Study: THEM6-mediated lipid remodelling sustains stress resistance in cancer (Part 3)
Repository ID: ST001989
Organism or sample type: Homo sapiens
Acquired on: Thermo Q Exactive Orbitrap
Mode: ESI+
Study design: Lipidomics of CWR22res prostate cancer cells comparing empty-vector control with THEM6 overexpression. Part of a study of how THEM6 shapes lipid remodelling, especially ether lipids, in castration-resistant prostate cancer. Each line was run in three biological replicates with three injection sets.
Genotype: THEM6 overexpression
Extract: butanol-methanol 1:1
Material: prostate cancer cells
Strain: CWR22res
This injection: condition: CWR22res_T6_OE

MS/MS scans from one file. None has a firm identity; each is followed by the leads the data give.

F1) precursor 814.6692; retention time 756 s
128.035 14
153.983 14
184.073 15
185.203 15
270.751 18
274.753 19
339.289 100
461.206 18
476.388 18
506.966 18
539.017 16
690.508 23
Best ion formula, uncertain: C47H93NO7P+.

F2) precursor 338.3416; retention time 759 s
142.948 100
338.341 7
Best ion formula, uncertain: C22H44NO+. Much of the strong signal is not assigned to this ion.

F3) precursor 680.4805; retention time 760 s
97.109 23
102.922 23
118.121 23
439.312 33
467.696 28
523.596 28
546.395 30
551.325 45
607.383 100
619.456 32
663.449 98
Best ion formula, uncertain: C42H67NO4P+.

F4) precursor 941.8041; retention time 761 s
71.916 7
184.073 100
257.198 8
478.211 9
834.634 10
A weak lead: SM 50:2;O3, C55H109N2O7P, [M+H]+. (p = 0.52).
Peak formulas, by exact mass: 184.073: C5H15NO4P+

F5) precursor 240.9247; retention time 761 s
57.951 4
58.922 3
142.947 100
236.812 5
Reads as inorganic or metal-containing ion. (p = 0.65)

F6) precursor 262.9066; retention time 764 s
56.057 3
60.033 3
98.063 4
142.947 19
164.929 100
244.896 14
Reads as inorganic or metal-containing ion. (p = 0.80)

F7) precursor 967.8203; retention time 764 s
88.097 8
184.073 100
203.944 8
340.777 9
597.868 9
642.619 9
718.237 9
Best ion formula, uncertain: C57H112N2O7P+.
Peak formulas, by exact mass: 184.073: C5H15NO4P+; 642.619: C43H80NO2+

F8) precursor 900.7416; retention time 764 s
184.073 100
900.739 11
Likely the lipid PC 44:1 (C52H102NO8P, [M+H]+). This scan alone may not settle the call. (p = 0.75).
Peak formulas, by exact mass: 184.073: C5H15NO4P+; 900.739: C52H103NO8P+ (precursor)

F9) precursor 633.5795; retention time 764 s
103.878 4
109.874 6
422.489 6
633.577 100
Composition C39H78NaO4+; not identified further. Another ion of the same compound would help confirm this.

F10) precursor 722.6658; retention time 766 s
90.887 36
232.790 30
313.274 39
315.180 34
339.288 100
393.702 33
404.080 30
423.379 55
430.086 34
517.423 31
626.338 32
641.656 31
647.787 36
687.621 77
Composition C45H88NO5+; not identified further.

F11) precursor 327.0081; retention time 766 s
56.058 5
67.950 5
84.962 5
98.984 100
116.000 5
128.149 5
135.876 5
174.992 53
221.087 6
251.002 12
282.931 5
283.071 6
Best ion formula, uncertain: C9H19Cl3O4P+. The call may need more than this one scan. (p = 0.81)

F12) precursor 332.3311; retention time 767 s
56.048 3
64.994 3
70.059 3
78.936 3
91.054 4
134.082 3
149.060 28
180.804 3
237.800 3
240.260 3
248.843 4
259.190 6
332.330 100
Best ion formula, uncertain: C23H42N+.

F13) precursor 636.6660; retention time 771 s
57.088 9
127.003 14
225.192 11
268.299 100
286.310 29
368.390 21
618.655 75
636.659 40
[M+H]+ of C42H85NO2; a weak lead is N-[(2S,3R)-3-hydroxyoctadecan-2-yl]tetracosanamide, CCCCCCCCCCCCCCCCCCCCCCCC(=O)NC(C)C(O)CCCCCCCCCCCCCCC or something close to it. (p = 0.52).
Peak formulas, by exact mass: 268.299: C18H38N+; 286.310: C18H40NO+; 618.655: C42H84NO+ loss of H2O; 636.659: C42H86NO2+ (precursor)
Structure candidates for C42H85NO2 [M+H]+, most likely first: N-[(2S,3R)-3-hydroxyoctadecan-2-yl]tetracosanamide, CCCCCCCCCCCCCCCCCCCCCCCC(=O)NC(C)C(O)CCCCCCCCCCCCCCC: 0.52; N-(1-hydroxyoctadecan-2-yl)tetracosanamide, CCCCCCCCCCCCCCCCCCCCCCCC(=O)NC(CO)CCCCCCCCCCCCCCCC: 0.05; something else: 0.43

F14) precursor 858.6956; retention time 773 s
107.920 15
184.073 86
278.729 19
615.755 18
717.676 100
Best ion formula, uncertain: C49H97NO8P+. (p = 0.88).
Peak formulas, by exact mass: 184.073: C5H15NO4P+; 717.676: C47H89O4+ loss of C2H8NO4P

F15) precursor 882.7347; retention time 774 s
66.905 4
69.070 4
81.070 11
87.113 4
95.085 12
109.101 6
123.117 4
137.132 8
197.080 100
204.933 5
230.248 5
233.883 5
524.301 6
[M+NH4]+ of C59H92O4, probably Ubiquinol, COc1c(O)c(C)c(CC=C(C)CCC=C(C)CCC=C(C)CCC=C(C)CCC=C(C)CCC=C(C)CCC=C(C)CCC=C(C)CCC=C(C)CCC=C(C)C)c(O)c1OC. Class: Prenol lipids. (p = 0.73).
Peak formulas, by exact mass: 69.070: C5H9+ (piece *CC=C(C)C); 81.070: C6H9+; 95.085: C7H11+; 109.101: C8H13+; 123.117: C9H15+ (piece *C=C(C)CCC=C(C)C); 137.132: C10H17+ (piece *CC=C(C)CCC=C(C)C); 197.080: C10H13O4+ (piece *Cc1c(C)c(O)c(OC)c(OC)c1O); 230.248: C14H32NO+
Structure candidates for C59H92O4 [M+NH4]+, most likely first: Ubiquinol, COc1c(O)c(C)c(CC=C(C)CCC=C(C)CCC=C(C)CCC=C(C)CCC=C(C)CCC=C(C)CCC=C(C)CCC=C(C)CCC=C(C)CCC=C(C)C)c(O)c1OC: 0.73; something else: 0.27

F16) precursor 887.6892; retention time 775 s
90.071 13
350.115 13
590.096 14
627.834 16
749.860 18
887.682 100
Composition C59H92NaO4+; not identified further. Another ion of the same compound would help confirm this.

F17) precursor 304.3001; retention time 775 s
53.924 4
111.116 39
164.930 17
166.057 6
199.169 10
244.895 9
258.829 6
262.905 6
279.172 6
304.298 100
Best ion formula, uncertain: C21H38N+.

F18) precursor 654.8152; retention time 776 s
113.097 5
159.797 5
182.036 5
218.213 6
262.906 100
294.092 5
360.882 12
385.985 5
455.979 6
Reads as inorganic or metal-containing ion. (p = 0.65)

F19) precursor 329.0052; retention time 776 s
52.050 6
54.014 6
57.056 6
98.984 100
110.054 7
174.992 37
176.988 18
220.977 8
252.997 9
Best ion formula, uncertain: C9H19Cl3O4P+. What was isolated is the M+2 isotope of that ion. (p = 0.74)

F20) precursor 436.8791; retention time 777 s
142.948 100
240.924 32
Reads as inorganic or metal-containing ion. (p = 0.65)

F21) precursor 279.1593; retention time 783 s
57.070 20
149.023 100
[M+H]+ of C16H22O4; a weak lead is Dibutyl phthalate, CCCCOC(=O)c1ccccc1C(=O)OCCCC or something close to it. (p = 0.55).
Peak formulas, by exact mass: 57.070: C4H9+; 149.023: C8H5O3+ loss of C8H18O
Structure candidates for C16H22O4 [M+H]+, most likely first: Dibutyl phthalate, CCCCOC(=O)c1ccccc1C(=O)OCCCC: 0.55; Diisobutyl phthalate, CC(C)COC(=O)c1ccccc1C(=O)OCC(C)C: 0.11; something else: 0.34

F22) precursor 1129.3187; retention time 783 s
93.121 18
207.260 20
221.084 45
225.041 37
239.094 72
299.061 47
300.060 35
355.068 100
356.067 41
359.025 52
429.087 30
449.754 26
Reads as siloxane background ion. (p = 0.95)

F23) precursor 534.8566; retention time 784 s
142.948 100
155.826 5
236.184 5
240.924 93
Reads as inorganic or metal-containing ion. (p = 0.65)

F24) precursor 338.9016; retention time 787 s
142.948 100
Reads as inorganic or metal-containing ion. (p = 0.65)

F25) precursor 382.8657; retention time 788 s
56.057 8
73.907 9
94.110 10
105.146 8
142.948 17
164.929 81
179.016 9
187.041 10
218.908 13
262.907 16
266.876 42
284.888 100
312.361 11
Reads as inorganic or metal-containing ion. (p = 0.80)
